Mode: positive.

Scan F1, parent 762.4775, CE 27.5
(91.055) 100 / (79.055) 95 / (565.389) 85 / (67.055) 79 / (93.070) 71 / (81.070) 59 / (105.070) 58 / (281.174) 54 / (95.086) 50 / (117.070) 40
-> Small ions: 117.070 C9H9+, 105.070 C8H9+, 95.086 C7H11+, 93.070 C7H9+, 91.055 C7H7+, 81.070 C6H9+, 79.055 C6H7+. Commonly read as 91.055 (benzyl or tropylium), though other structures fit. No formula scored well. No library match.

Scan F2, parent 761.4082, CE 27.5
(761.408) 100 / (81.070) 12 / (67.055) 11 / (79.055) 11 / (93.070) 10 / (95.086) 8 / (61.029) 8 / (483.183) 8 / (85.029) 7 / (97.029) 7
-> Small ions: 97.029 C5H5O2+, 95.086 C7H11+, 93.070 C7H9+, 85.029 C4H5O2+, 81.070 C6H9+, 79.055 C6H7+. No formula scored well. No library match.

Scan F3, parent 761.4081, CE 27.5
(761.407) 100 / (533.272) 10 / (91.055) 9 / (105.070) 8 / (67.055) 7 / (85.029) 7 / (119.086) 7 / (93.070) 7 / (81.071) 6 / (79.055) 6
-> Tentative composition C39H62NaO13+.
Assigned peaks: 67.055: C5H7+; 79.055: C6H7+; 81.071: C6H9+; 85.029: C4H5O2+; 91.055: C7H7+; 93.070: C7H9+; 105.070: C8H9+; 119.086: C9H11+; 533.272: C27H42NaO9+; 761.407: precursor

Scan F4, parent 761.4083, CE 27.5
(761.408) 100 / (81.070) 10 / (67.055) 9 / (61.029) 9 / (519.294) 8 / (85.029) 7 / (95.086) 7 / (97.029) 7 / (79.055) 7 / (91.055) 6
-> Small ions: 97.029 C5H5O2+, 95.086 C7H11+, 91.055 C7H7+, 85.029 C4H5O2+, 81.070 C6H9+, 79.055 C6H7+. Commonly read as 91.055 (benzyl or tropylium), though other structures fit. No formula scored well. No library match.

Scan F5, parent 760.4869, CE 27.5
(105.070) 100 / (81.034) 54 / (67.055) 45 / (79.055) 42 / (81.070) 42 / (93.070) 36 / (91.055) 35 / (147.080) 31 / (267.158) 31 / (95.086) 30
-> Small ions: 105.070 C8H9+, 95.086 C7H11+, 93.070 C7H9+, 91.055 C7H7+, 81.070 C6H9+, 81.034 C5H5O+, 79.055 C6H7+. Commonly read as 91.055 (benzyl or tropylium), though other structures fit. No formula scored well. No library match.

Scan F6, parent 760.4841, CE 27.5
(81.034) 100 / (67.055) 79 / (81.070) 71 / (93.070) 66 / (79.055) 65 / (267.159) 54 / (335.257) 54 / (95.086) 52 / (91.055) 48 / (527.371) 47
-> Small ions: 95.086 C7H11+, 93.070 C7H9+, 91.055 C7H7+, 81.070 C6H9+, 81.034 C5H5O+, 79.055 C6H7+. Commonly read as 91.055 (benzyl or tropylium), though other structures fit. No formula scored well. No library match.

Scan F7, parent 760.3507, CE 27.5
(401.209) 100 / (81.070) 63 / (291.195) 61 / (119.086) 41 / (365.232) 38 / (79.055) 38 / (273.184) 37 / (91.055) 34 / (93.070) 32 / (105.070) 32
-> Small ions: 119.086 C9H11+, 105.070 C8H9+, 93.070 C7H9+, 91.055 C7H7+, 81.070 C6H9+. Commonly read as 91.055 (benzyl or tropylium), though other structures fit. No formula scored well. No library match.

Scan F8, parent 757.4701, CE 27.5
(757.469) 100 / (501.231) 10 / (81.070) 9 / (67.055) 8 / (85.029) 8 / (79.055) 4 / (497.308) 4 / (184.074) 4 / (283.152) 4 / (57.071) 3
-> Small ions: 85.029 C4H5O2+, 81.070 C6H9+, 79.055 C6H7+. No formula scored well. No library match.

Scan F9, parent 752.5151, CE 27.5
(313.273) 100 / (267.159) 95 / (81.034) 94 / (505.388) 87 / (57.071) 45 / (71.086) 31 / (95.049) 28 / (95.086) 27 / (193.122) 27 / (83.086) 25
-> Formula candidates: C38H74NO13+ (69% of fragment height). Assuming C38H74NO13+: main product ions: 313.273 C19H37O3+, 267.159 C15H23O4+, 193.122 C12H17O2+, 95.086 C7H11+, 95.049 C6H7O+, 83.086 C6H11+, 81.034 C5H5O+, 71.086 C5H11+, 57.071 C4H9+. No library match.

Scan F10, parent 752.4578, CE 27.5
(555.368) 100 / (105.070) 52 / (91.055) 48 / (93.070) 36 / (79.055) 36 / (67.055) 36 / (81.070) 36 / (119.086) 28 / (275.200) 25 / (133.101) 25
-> Tentative composition C40H66NO12+.
Assigned peaks: 67.055: C5H7+; 79.055: C6H7+; 81.070: C6H9+; 91.055: C7H7+; 93.070: C7H9+; 105.070: C8H9+; 119.086: C9H11+; 133.101: C10H13+; 275.200: C18H27O2+; 555.368: C34H51O6+ (loss of C6H15NO6)

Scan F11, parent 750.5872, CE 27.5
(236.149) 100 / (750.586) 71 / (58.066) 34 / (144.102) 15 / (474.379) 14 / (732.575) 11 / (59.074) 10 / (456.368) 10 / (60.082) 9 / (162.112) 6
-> Tentative composition C44H80NO8+.
Assigned peaks: 58.066: C3H8N+; 60.082: C3H10N+; 144.102: C7H14NO2+; 162.112: C7H16NO3+; 236.149: C10H22NO5+; 456.368: C26H50NO5+; 474.379: C26H52NO6+; 750.586: precursor

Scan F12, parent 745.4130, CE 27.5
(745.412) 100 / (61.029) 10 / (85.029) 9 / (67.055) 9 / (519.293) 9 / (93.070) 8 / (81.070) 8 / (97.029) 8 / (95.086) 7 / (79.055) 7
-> Likely formula C39H62O12 ([M+Na]+, ion C39H62NaO12+).
Assigned peaks: 61.029: C2H5O2+; 67.055: C5H7+; 79.055: C6H7+; 81.070: C6H9+; 85.029: C4H5O2+; 93.070: C7H9+; 95.086: C7H11+; 97.029: C5H5O2+; 519.293: C27H44NaO8+; 745.412: precursor

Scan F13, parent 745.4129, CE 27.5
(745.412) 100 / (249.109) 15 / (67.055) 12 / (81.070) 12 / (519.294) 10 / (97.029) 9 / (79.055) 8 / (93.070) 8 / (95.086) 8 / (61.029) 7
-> Likely formula C39H62O12 ([M+Na]+, ion C39H62NaO12+).
Assigned peaks: 61.029: C2H5O2+; 67.055: C5H7+; 79.055: C6H7+; 81.070: C6H9+; 93.070: C7H9+; 95.086: C7H11+; 97.029: C5H5O2+; 249.109: C12H18NaO4+; 745.412: precursor

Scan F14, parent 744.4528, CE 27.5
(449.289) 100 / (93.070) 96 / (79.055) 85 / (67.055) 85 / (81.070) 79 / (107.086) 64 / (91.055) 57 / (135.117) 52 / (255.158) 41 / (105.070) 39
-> Tentative composition C38H66NO13+.
Assigned peaks: 67.055: C5H7+; 79.055: C6H7+; 81.070: C6H9+; 91.055: C7H7+; 93.070: C7H9+; 105.070: C8H9+; 107.086: C8H11+; 135.117: C10H15+; 255.158: C14H23O4+; 449.289: C26H41O6+

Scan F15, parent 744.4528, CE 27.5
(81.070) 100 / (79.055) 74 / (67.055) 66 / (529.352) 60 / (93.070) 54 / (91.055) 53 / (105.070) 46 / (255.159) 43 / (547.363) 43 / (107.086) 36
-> Tentative composition C38H66NO13+.
Assigned peaks: 67.055: C5H7+; 79.055: C6H7+; 81.070: C6H9+; 91.055: C7H7+; 93.070: C7H9+; 105.070: C8H9+; 107.086: C8H11+; 255.159: C14H23O4+; 547.363: C32H51O7+ (loss of C6H15NO6)

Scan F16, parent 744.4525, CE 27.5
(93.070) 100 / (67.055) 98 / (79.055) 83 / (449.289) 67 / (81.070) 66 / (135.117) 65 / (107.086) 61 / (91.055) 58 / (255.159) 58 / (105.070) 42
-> Tentative composition C38H66NO13+.
Assigned peaks: 67.055: C5H7+; 79.055: C6H7+; 81.070: C6H9+; 91.055: C7H7+; 93.070: C7H9+; 105.070: C8H9+; 107.086: C8H11+; 135.117: C10H15+; 255.159: C14H23O4+; 449.289: C26H41O6+

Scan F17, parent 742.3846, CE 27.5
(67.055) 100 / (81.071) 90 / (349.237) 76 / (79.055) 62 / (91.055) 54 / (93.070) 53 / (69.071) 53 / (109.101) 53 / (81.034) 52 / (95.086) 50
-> Small ions: 109.101 C8H13+, 95.086 C7H11+, 93.070 C7H9+, 91.055 C7H7+, 81.034 C5H5O+. Commonly read as 91.055 (benzyl or tropylium), though other structures fit. No formula scored well. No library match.

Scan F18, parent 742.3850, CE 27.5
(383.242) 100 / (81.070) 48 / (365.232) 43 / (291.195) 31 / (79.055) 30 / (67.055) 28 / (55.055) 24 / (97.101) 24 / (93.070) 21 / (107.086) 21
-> Likely formula C33H56O17 ([M+NH4]+, ion C33H60NO17+).
Assigned peaks: 55.055: C4H7+; 67.055: C5H7+; 79.055: C6H7+; 81.070: C6H9+; 93.070: C7H9+; 97.101: C7H13+; 107.086: C8H11+; 291.195: C18H27O3+; 365.232: C21H33O5+; 383.242: C21H35O6+

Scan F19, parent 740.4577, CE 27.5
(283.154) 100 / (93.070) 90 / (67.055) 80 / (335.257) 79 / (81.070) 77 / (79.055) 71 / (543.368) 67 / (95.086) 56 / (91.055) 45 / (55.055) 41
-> Tentative composition C39H66NO12+.
Assigned peaks: 55.055: C4H7+; 67.055: C5H7+; 79.055: C6H7+; 81.070: C6H9+; 91.055: C7H7+; 93.070: C7H9+; 95.086: C7H11+; 283.154: C15H23O5+; 335.257: C21H35O3+; 543.368: C33H51O6+ (loss of C6H15NO6)

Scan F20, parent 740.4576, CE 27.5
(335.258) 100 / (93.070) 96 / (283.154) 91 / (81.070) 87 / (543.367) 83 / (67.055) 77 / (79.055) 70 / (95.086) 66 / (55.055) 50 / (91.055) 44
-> Tentative composition C39H66NO12+.
Assigned peaks: 55.055: C4H7+; 67.055: C5H7+; 79.055: C6H7+; 81.070: C6H9+; 91.055: C7H7+; 93.070: C7H9+; 95.086: C7H11+; 283.154: C15H23O5+; 335.258: C21H35O3+; 543.367: C33H51O6+ (loss of C6H15NO6)

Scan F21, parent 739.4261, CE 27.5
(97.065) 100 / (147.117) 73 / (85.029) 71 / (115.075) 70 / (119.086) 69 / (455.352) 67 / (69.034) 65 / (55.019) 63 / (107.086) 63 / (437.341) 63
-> Tentative composition C39H63O13+.
Assigned peaks: 55.019: C3H3O+; 69.034: C4H5O+; 85.029: C4H5O2+; 97.065: C6H9O+; 107.086: C8H11+; 115.075: C6H11O2+; 119.086: C9H11+; 147.117: C11H15+; 437.341: C30H45O2+; 455.352: C30H47O3+

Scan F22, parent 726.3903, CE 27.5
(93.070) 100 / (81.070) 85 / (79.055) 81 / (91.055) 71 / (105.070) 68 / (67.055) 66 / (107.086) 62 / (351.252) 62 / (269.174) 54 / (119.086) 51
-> Tentative composition C33H60NO16+.
Assigned peaks: 67.055: C5H7+; 79.055: C6H7+; 81.070: C6H9+; 91.055: C7H7+; 93.070: C7H9+; 105.070: C8H9+; 107.086: C8H11+; 119.086: C9H11+; 269.174: C15H25O4+; 351.252: C21H35O4+

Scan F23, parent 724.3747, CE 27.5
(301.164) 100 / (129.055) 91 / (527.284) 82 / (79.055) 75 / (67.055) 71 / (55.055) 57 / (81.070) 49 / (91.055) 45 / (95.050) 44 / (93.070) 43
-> Likely formula C33H54O16 ([M+NH4]+, ion C33H58NO16+).
Assigned peaks: 55.055: C4H7+; 67.055: C5H7+; 79.055: C6H7+; 81.070: C6H9+; 91.055: C7H7+; 93.070: C7H9+; 95.050: C6H7O+; 129.055: C6H9O3+; 301.164: C15H25O6+; 527.284: C27H43O10+ (loss of C6H15NO6)

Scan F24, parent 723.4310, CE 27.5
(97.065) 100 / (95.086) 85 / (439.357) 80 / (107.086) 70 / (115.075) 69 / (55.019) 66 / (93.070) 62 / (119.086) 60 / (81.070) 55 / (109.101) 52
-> Likely formula C39H62O12 ([M+H]+, ion C39H63O12+).
Assigned peaks: 55.019: C3H3O+; 81.070: C6H9+; 93.070: C7H9+; 95.086: C7H11+; 97.065: C6H9O+; 107.086: C8H11+; 109.101: C8H13+; 115.075: C6H11O2+; 119.086: C9H11+; 439.357: C30H47O2+

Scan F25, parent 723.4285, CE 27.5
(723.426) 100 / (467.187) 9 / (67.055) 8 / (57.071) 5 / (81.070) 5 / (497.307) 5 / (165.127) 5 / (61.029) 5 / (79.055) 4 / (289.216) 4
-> Small ions: 165.127 C11H17O+, 81.070 C6H9+, 79.055 C6H7+. No formula scored well. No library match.

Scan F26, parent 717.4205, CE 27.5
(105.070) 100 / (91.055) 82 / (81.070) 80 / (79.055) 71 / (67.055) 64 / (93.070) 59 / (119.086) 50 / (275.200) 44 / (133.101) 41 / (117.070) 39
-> Small ions: 133.101 C10H13+, 119.086 C9H11+, 117.070 C9H9+, 105.070 C8H9+, 93.070 C7H9+, 91.055 C7H7+, 81.070 C6H9+, 79.055 C6H7+. Commonly read as 91.055 (benzyl or tropylium), though other structures fit. No formula scored well. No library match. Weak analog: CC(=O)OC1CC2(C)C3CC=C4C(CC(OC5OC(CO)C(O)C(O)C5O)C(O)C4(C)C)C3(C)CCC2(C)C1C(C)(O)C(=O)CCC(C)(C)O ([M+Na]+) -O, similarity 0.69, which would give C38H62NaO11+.

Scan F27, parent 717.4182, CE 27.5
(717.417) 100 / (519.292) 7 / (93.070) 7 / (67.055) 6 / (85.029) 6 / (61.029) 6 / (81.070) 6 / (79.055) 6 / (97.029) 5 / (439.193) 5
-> Likely formula C38H62O11 ([M+Na]+, ion C38H62NaO11+).
Assigned peaks: 61.029: C2H5O2+; 67.055: C5H7+; 79.055: C6H7+; 81.070: C6H9+; 85.029: C4H5O2+; 93.070: C7H9+; 97.029: C5H5O2+; 439.193: C20H32NaO9+; 519.292: C27H44NaO8+ (loss of C11H18O3); 717.417: precursor

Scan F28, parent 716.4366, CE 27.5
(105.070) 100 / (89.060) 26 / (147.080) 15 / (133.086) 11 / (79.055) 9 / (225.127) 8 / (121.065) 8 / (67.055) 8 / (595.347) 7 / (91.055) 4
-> Tentative composition C40H62NO10+.
Assigned peaks: 67.055: C5H7+; 79.055: C6H7+; 91.055: C7H7+; 105.070: C8H9+; 121.065: C8H9O+; 147.080: C10H11O+; 225.127: C16H17O+; 595.347: C32H51O10+ (loss of C8H11N)

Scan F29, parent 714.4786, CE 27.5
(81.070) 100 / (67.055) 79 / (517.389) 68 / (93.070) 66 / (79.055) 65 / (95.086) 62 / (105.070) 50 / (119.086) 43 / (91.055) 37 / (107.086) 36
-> Small ions: 119.086 C9H11+, 107.086 C8H11+, 105.070 C8H9+, 95.086 C7H11+, 93.070 C7H9+, 91.055 C7H7+, 81.070 C6H9+, 79.055 C6H7+. Commonly read as 91.055 (benzyl or tropylium), though other structures fit. No formula scored well. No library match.

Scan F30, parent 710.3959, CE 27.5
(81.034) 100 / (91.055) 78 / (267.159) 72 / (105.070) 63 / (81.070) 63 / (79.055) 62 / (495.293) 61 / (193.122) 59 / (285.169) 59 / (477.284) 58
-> Small ions: 105.070 C8H9+, 91.055 C7H7+, 81.070 C6H9+, 81.034 C5H5O+, 79.055 C6H7+. Commonly read as 91.055 (benzyl or tropylium), though other structures fit. No formula scored well. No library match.

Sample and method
Species named by the depositors: Alsophila spinulosa
Mass spectrometer: Q Exactive
Dataset: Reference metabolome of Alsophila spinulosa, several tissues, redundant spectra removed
